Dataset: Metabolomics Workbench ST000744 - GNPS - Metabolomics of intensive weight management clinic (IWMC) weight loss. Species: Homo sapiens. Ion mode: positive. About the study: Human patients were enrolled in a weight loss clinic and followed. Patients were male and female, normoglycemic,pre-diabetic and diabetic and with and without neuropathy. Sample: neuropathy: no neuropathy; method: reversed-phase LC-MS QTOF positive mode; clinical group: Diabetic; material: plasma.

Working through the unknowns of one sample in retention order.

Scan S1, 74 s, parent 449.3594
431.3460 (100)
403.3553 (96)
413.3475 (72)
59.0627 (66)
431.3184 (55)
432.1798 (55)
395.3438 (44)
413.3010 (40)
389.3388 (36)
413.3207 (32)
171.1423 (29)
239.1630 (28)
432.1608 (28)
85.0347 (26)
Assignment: Main product ions: 403.3553 C27H47O2+, 389.3388 C26H45O2+, 239.1630 C14H23O3+. Ion formula probably C28H49O4+.

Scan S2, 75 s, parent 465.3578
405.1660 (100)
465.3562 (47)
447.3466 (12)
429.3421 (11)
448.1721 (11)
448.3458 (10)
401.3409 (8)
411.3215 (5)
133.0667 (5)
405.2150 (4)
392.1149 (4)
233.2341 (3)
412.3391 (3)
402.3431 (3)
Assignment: Ion formula probably C28H49O5+. This scan alone may not settle the call.

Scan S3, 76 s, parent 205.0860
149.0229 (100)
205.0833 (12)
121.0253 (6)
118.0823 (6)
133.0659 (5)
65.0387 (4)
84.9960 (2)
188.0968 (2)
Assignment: [M+H-H2O]+ of C12H14O4; probably Monobutyl phthalate, CCCCOC(=O)c1ccccc1C(=O)O or a near isomer. Class: Benzene and substituted derivatives.
Candidates for C12H14O4 [M+H-H2O]+, with the chance of each: Monobutyl phthalate, CCCCOC(=O)c1ccccc1C(=O)O: 0.38 | other: 0.62
